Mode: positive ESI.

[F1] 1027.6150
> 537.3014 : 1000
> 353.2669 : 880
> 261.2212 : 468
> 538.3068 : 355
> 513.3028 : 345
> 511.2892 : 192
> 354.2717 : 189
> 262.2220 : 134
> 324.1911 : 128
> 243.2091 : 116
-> Unknown. Elutes at 4.7 min.

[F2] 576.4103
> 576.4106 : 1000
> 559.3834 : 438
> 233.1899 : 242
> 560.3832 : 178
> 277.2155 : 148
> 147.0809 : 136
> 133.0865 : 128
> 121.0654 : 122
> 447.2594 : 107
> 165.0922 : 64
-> [M+NH4]+ of C30H54O9, probably Anapoe-X-114, CC(C)(C)CC(C)(C)c1ccc(OCCOCCOCCOCCOCCOCCOCCOCCO)cc1. Likely class: Benzene and substituted derivatives. Elutes at 5.4 min.
Candidates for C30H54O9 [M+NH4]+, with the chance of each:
  Anapoe-X-114, CC(C)(C)CC(C)(C)c1ccc(OCCOCCOCCOCCOCCOCCOCCOCCO)cc1 (72%)
  CCCCCCCCc1ccc(OCCOCCOCCOCCOCCOCCOCCOCCO)cc1 (4%)
  none of these (24%)
Assigned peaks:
  121.0654 = C8H9O+
  133.0865 = C6H13O3+
  147.0809 = C10H11O+
  233.1899 = C16H25O+
  277.2155 = C18H29O2+
  447.2594 = C22H39O9+
  559.3834 = C30H55O9+ (loss of NH3)
  576.4106 = C30H58NO9+ (precursor)

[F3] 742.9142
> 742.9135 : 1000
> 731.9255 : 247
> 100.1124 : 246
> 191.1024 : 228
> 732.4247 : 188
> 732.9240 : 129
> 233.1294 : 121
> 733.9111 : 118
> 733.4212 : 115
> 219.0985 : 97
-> By mass alone: 100.1124 C6H14N+. Elutes at 3.2 min.

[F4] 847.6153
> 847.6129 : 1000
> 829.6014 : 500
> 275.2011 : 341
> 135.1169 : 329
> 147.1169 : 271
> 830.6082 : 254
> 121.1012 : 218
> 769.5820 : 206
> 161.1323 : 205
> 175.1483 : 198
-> Best ion formula, uncertain: C46H87O13+. Likely class: Macrolides and analogues. Elutes at 3.9 min.
Assigned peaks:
  121.1012 = C9H13+
  135.1169 = C10H15+
  147.1169 = C11H15+
  161.1323 = C12H17+
  175.1483 = C13H19+
  275.2011 = C18H27O2+
  769.5820 = C44H81O10+ (loss of C2H6O3)
  829.6014 = C46H85O12+ (loss of H2O)
  830.6082 = C46H86O12+•
  847.6129 = C46H87O13+ (precursor)

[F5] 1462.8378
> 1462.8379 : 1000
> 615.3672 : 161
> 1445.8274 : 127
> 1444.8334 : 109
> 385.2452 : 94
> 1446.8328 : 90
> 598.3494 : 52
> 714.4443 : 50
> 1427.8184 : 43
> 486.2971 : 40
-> No annotation. Elutes at 3.2 min.

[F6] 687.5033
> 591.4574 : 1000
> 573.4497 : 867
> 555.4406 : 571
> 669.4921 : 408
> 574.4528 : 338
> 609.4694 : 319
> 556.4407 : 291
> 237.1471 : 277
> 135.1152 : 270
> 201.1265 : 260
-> Losses from the precursor: H2O to 669.4921. Elutes at 4.2 min.

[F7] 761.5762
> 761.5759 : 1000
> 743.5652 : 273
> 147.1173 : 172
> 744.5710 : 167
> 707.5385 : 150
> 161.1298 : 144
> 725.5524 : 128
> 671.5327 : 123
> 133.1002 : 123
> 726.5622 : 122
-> Likely formula C42H80O11 ([M+H]+, ion C42H81O11+). Elutes at 3.3 min.
Candidates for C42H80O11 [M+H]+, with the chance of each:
  Caylobolide B, CCCCC(C)C1CC(O)CCCC(O)CC(O)CC(O)CCCC(O)CCCC(O)CCCC(O)CCCC(O)CC(O)CCCC(C)=CC(=O)O1 (12%)
  none of these (88%)
Assigned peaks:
  133.1002 = C10H13+
  147.1173 = C11H15+
  725.5524 = C42H77O9+ (loss of 2 H2O)
  726.5622 = C42H78O9+•
  743.5652 = C42H79O10+ (loss of H2O)
  761.5759 = C42H81O11+ (precursor)

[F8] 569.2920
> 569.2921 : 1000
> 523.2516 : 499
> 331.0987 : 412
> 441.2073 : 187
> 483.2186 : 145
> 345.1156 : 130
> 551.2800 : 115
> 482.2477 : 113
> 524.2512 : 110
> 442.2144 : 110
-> Likely formula C27H46O11 ([M+Na]+, ion C27H46NaO11+). This ion alone may not settle the call. Elutes at 3.3 min.
Assigned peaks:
  331.0987 = C12H20NaO9+
  441.2073 = C20H34NaO9+
  483.2186 = C22H36NaO10+ (loss of C5H10O)
  523.2516 = C25H40NaO10+ (loss of C2H6O)
  551.2800 = C27H44NaO10+ (loss of H2O)
  569.2921 = C27H46NaO11+ (precursor)

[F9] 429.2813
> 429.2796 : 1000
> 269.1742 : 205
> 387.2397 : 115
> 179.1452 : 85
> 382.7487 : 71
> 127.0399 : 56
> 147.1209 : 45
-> Best ion formula, uncertain: C21H42NaO7+. This ion alone may not settle the call. Elutes at 3.5 min.

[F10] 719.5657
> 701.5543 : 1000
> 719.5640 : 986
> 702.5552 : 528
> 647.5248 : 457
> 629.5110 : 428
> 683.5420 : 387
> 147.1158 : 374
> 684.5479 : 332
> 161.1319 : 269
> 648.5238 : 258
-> Losses from the precursor: H2O to 701.5543, 2 H2O to 683.5420. By mass alone: 161.1319 C12H17+. Elutes at 3.3 min.

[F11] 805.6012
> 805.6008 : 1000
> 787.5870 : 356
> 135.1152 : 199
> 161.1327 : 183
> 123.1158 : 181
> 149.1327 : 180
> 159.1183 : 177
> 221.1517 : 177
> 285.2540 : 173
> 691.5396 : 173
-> Best ion formula, uncertain: C44H85O12+. This scan alone may not settle the call. Elutes at 3.2 min.

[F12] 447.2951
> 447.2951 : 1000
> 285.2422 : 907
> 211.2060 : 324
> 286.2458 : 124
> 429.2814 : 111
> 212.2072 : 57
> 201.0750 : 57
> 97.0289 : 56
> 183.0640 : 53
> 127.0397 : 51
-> A weak lead: MGMG 14:0, C23H44O9, [M+H-H2O]+. Elutes at 4.2 min.
Assigned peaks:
  97.0289 = C5H5O2+
  127.0397 = C6H7O3+
  183.0640 = C9H11O4+
  201.0750 = C9H13O5+
  211.2060 = C14H27O+
  285.2422 = C17H33O3+
  447.2951 = C23H43O8+ (precursor)

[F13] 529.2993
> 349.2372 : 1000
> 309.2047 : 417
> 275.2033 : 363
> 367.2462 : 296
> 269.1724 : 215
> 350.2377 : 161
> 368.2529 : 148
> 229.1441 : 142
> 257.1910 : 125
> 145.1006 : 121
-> Likely formula C27H44O10 ([M+H]+, ion C27H45O10+). Elutes at 3.3 min.
Assigned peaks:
  145.1006 = C11H13+
  229.1441 = C12H21O4+
  257.1910 = C18H25O+
  309.2047 = C18H29O4+
  349.2372 = C21H33O4+
  367.2462 = C21H35O5+

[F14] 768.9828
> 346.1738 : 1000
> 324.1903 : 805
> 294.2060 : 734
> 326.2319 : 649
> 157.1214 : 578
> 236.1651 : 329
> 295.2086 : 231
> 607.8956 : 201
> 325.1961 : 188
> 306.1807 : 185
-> No annotation. Elutes at 5.5 min.

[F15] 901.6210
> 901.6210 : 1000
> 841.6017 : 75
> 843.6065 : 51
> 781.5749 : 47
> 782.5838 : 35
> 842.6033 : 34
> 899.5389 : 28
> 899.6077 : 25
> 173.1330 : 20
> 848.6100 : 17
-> Losses from the precursor: C2H4O2 to 841.6017. By mass alone: 173.1330 C13H17+. Elutes at 3.5 min.

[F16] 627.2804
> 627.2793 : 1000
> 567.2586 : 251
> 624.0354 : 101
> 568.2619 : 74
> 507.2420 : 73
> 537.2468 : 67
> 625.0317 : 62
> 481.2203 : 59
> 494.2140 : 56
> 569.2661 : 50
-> Losses from the precursor: C2H4O2 to 567.2586, C6H10O4 to 481.2203. Elutes at 4.1 min.

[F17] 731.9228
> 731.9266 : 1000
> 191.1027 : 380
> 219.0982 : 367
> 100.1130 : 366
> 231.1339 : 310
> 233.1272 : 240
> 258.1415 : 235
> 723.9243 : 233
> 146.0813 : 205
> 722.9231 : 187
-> By mass alone: 146.0813 C6H12NO3+, 100.1130 C6H14N+. Elutes at 3.2 min.

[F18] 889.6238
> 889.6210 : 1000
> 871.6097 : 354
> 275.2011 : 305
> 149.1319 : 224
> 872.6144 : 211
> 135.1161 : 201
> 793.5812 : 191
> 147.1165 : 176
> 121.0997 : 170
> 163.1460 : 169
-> Losses from the precursor: H2O to 871.6097. By mass alone: 149.1319 C11H17+, 147.1165 C11H15+, 135.1161 C10H15+. Elutes at 4.6 min.

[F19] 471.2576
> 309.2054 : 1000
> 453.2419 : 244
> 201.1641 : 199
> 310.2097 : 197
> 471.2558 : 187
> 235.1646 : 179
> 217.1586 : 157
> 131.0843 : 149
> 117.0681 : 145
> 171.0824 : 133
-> Best ion formula, uncertain: C20H35N6O7+. The call may need more than this one scan. Elutes at 3.3 min.
Assigned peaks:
  201.1641 = C15H21+
  217.1586 = C15H21O+
  235.1646 = C10H23N2O4+
  471.2558 = C20H35N6O7+ (precursor)

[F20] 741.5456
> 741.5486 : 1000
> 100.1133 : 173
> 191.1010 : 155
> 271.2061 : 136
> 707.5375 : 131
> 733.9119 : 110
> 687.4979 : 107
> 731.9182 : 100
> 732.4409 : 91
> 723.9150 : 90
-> Best ion formula, uncertain: C44H74ClN4O3+. This scan alone may not settle the call. Elutes at 3.3 min.

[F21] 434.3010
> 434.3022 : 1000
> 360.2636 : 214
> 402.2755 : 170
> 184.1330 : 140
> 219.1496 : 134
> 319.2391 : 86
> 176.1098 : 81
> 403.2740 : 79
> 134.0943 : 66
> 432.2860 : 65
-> Candidate ion formulas, none certain: C24H40N3O4+ (score 0.14, explains 75%). Losses from the precursor: CH4O to 402.2755. Elutes at 3.0 min.

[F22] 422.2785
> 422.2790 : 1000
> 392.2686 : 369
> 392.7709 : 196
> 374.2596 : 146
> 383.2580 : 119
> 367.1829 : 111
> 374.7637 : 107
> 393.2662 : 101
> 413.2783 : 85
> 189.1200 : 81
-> Losses from the precursor: CH2O to 392.2686. Elutes at 3.4 min.

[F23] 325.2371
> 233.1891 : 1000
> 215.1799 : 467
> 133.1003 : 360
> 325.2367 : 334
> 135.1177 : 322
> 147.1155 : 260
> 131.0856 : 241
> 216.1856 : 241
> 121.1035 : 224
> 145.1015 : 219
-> Likely the lipid MG 16:3 (C19H32O4, [M+H]+). Elutes at 3.7 min.
Assigned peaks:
  131.0856 = C10H11+
  133.1003 = C10H13+
  135.1177 = C10H15+
  145.1015 = C11H13+
  215.1799 = C16H23+
  233.1891 = C16H25O+ (loss of C3H8O3)
  325.2367 = C19H33O4+ (precursor)

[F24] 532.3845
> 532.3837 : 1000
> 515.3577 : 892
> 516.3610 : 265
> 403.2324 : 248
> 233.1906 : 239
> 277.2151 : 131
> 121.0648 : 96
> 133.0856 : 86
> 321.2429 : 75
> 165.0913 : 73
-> [M+NH4]+ of C28H50O8, probably CC(C)(C)CC(C)(C)c1ccc(OCCOCCOCCOCCOCCOCCOCCO)cc1. Likely class: Benzene and substituted derivatives. Elutes at 5.5 min.
Candidates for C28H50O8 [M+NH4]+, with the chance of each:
  CC(C)(C)CC(C)(C)c1ccc(OCCOCCOCCOCCOCCOCCOCCO)cc1 (75%)
  CCCCCC(C)(C)c1ccc(OCCOCCOCCOCCOCCOCCOCCO)cc1 (4%)
  none of these (21%)
Assigned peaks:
  121.0648 = C8H9O+
  165.0913 = C10H13O2+
  233.1906 = C16H25O+
  277.2151 = C18H29O2+
  403.2324 = C20H35O8+
  515.3577 = C28H51O8+ (loss of NH3)
  532.3837 = C28H54NO8+ (precursor)

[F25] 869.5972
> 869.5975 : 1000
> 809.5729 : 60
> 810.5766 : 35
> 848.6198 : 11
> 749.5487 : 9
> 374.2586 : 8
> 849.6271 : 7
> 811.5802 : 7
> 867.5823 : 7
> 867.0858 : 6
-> Best ion formula, uncertain: C46H86NaO13+. Elutes at 3.9 min.
Assigned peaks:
  749.5487 = C42H78NaO9+
  809.5729 = C44H82NaO11+ (loss of C2H4O2)
  869.5975 = C46H86NaO13+ (precursor)

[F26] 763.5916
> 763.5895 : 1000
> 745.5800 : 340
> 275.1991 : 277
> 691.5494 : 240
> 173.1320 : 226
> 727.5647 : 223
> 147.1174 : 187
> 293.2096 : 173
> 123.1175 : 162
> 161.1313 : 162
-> Losses from the precursor: H2O to 745.5800. By mass alone: 173.1320 C13H17+, 147.1174 C11H15+, 123.1175 C9H15+. Elutes at 3.0 min.

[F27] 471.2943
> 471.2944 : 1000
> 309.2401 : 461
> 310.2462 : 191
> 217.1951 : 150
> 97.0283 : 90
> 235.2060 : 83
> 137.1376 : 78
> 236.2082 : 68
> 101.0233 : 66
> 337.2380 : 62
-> Best ion formula, uncertain: C25H43O8+. Elutes at 4.0 min.
Assigned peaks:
  97.0283 = C5H5O2+
  101.0233 = C4H5O3+
  217.1951 = C16H25+
  235.2060 = C16H27O+
  309.2401 = C19H33O3+
  337.2380 = C20H33O4+
  471.2944 = C25H43O8+ (precursor)

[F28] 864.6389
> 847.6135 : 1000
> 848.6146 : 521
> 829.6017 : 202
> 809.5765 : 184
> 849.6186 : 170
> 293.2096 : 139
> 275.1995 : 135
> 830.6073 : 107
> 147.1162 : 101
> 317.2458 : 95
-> Best ion formula, uncertain: C46H90NO13+. Elutes at 3.9 min.
Assigned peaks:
  147.1162 = C11H15+
  275.1995 = C18H27O2+
  293.2096 = C18H29O3+
  317.2458 = C21H33O2+
  829.6017 = C46H85O12+ (loss of H2O + NH3)
  830.6073 = C46H86O12+•
  847.6135 = C46H87O13+ (loss of NH3)
  848.6146 = C45H86NO13+ (loss of CH4)

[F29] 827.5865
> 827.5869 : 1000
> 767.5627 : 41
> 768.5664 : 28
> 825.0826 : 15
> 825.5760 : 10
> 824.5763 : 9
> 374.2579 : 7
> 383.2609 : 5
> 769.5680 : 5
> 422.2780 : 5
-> Best ion formula, uncertain: C44H84NaO12+. This scan alone may not settle the call. Elutes at 3.4 min.
Assigned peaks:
  767.5627 = C42H80NaO10+ (loss of C2H4O2)
  827.5869 = C44H84NaO12+ (precursor)

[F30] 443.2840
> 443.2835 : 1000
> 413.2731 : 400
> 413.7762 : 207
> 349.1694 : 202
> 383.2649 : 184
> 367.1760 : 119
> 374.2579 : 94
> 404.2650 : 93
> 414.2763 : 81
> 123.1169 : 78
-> Losses from the precursor: CH2O to 413.2731. By mass alone: 123.1169 C9H15+. Elutes at 3.9 min.

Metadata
Sample origin: Cyanobacteria
Instrument: maXis
Project: Cyanobacteria Plate 32 33 34
Keywords: cyanobacterial extracts
Accession: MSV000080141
